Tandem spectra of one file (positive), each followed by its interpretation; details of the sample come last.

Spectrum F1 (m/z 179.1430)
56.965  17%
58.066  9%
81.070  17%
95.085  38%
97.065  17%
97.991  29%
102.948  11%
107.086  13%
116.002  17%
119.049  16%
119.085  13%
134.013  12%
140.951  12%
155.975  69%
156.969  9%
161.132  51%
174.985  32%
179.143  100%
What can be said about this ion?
Likely formula C12H18O ([M+H]+, ion C12H19O+). Retention time: 4.2 min.

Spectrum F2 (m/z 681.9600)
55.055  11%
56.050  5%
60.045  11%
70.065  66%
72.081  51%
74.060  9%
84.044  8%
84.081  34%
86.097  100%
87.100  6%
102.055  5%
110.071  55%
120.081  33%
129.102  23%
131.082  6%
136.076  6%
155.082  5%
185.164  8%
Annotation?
Fragments with one fitting formula: 155.082 C7H11N2O2+, 136.076 C8H10NO+, 131.082 C5H11N2O2+, 129.102 C6H13N2O+, 120.081 C8H10N+, 110.071 C5H8N3+, 86.097 C5H12N+, 84.081 C5H10N+, 84.044 C4H6NO+, 74.060 C3H8NO+, 72.081 C4H10N+, 70.065 C4H8N+, 60.045 C2H6NO+, 56.050 C3H6N+, 55.055 C4H7+. Often a marker: 120.081 (phenylalanine immonium), 110.071 (histidine immonium), 86.097 (leucine or isoleucine immonium); isomers are possible. Retention time: 4.5 min.

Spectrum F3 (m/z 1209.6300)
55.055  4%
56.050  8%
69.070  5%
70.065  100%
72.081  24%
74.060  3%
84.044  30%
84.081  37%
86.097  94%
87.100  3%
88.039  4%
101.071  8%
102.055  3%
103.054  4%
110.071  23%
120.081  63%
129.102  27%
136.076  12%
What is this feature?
Fragments with one fitting formula: 136.076 C8H10NO+, 129.102 C6H13N2O+, 120.081 C8H10N+, 110.071 C5H8N3+, 101.071 C4H9N2O+, 86.097 C5H12N+, 84.081 C5H10N+, 84.044 C4H6NO+, 72.081 C4H10N+, 70.065 C4H8N+, 56.050 C3H6N+. Often a marker: 120.081 (phenylalanine immonium), 110.071 (histidine immonium), 86.097 (leucine or isoleucine immonium); isomers are possible. Retention time: 4.5 min.

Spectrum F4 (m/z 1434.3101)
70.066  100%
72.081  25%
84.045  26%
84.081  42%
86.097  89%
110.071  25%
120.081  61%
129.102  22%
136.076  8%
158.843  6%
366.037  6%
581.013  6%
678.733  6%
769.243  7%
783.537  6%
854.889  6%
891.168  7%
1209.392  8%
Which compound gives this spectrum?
Fragments with one fitting formula: 136.076 C8H10NO+, 129.102 C6H13N2O+, 120.081 C8H10N+, 110.071 C5H8N3+, 86.097 C5H12N+, 84.081 C5H10N+, 84.045 C4H6NO+, 72.081 C4H10N+, 70.066 C4H8N+. Often a marker: 120.081 (phenylalanine immonium), 110.071 (histidine immonium), 86.097 (leucine or isoleucine immonium); isomers are possible. Retention time: 4.8 min.

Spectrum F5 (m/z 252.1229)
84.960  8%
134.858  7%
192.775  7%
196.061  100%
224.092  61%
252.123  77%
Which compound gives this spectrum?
[M+H]+ of C13H17NO4, probably CCOC(=O)c1cc(C(=O)OCC)c(C)nc1C. Likely class: Pyridines and derivatives. (p = 0.74). Retention time: 5.1 min.
Peaks:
252.123 precursor
224.092 C11H14NO4+ (loss of C2H4)
196.061 C9H10NO4+ (loss of C4H8)
Possible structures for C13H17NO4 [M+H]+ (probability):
CCOC(=O)c1cc(C(=O)OCC)c(C)nc1C, p=0.74
something else, p=0.26

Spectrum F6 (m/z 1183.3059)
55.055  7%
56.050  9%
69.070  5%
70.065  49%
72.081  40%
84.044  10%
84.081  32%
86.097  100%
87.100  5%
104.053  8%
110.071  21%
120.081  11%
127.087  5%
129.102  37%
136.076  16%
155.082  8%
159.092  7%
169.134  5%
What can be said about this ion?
Fragments with one fitting formula: 159.092 C10H11N2+, 155.082 C7H11N2O2+, 136.076 C8H10NO+, 129.102 C6H13N2O+, 120.081 C8H10N+, 110.071 C5H8N3+, 86.097 C5H12N+, 84.081 C5H10N+, 84.044 C4H6NO+, 72.081 C4H10N+, 70.065 C4H8N+, 69.070 C5H9+, 56.050 C3H6N+, 55.055 C4H7+. Often a marker: 136.076 (tyrosine immonium), 110.071 (histidine immonium), 86.097 (leucine or isoleucine immonium); isomers are possible. Retention time: 5.4 min.

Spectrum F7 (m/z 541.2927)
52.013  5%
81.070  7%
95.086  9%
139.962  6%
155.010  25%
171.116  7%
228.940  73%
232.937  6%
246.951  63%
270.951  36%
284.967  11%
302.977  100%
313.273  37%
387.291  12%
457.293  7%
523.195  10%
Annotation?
Fragments with one fitting formula: 95.086 C7H11+, 81.070 C6H9+. Retention time: 6.4 min.

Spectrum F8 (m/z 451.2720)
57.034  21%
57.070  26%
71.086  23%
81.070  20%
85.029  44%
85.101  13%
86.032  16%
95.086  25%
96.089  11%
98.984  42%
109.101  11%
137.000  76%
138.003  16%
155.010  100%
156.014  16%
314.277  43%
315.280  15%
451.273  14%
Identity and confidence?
Fragments with one fitting formula: 109.101 C8H13+, 95.086 C7H11+, 85.101 C6H13+, 85.029 C4H5O2+, 81.070 C6H9+, 71.086 C5H11+, 57.070 C4H9+, 57.034 C3H5O+. Retention time: 6.5 min.

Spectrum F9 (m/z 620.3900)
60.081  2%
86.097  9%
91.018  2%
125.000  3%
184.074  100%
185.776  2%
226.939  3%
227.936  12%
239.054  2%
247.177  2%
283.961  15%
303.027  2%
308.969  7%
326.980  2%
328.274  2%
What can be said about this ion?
Ion formula probably C31H59NO9P+. Retention time: 6.8 min.
Peaks:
184.074 C5H15NO4P+
86.097 C5H12N+

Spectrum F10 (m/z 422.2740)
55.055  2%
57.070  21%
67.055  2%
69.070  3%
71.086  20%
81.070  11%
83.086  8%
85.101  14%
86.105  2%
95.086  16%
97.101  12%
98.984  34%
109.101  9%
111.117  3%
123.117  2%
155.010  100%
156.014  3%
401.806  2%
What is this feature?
Ion formula probably C21H42O6P+. What was isolated is the M+1 isotope of that ion. (p = 0.70). Retention time: 6.8 min.

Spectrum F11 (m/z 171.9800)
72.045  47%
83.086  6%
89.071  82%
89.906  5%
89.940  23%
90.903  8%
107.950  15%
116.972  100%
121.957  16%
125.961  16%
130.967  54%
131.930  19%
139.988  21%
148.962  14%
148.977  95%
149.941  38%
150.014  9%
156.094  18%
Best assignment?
No annotation. Retention time: 7.1 min.

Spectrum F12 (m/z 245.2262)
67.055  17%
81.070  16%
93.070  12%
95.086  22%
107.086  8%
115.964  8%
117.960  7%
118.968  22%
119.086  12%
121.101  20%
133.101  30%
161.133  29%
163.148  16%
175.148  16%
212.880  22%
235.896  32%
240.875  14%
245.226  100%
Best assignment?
The ion is C18H29+. (p = 0.96). Retention time: 7.3 min.
Peaks:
245.226 precursor
175.148 C13H19+ (loss of C5H10)
163.148 C12H19+ (loss of C6H10)
161.133 C12H17+ (loss of C6H12)
133.101 C10H13+
121.101 C9H13+
119.086 C9H11+
107.086 C8H11+
95.086 C7H11+
93.070 C7H9+
81.070 C6H9+
67.055 C5H7+
Possible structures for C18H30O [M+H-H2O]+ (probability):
octadeca-7,9,12,15-tetraen-6-ol, CCC=CCC=CCC=CC=CC(O)CCCCC, p=0.14
octadeca-4,6,9,12-tetraen-3-ol, CCCCCC=CCC=CCC=CC=CC(O)CC, p=0.09
something else, p=0.77

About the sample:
Source: Mus musculus
Mass spectrometer: Q Exactive
Preparation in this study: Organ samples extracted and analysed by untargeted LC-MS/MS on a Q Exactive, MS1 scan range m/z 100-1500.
Run details: sex: female; material: lung
Title: ABX 3D Mouse Plates 22-28
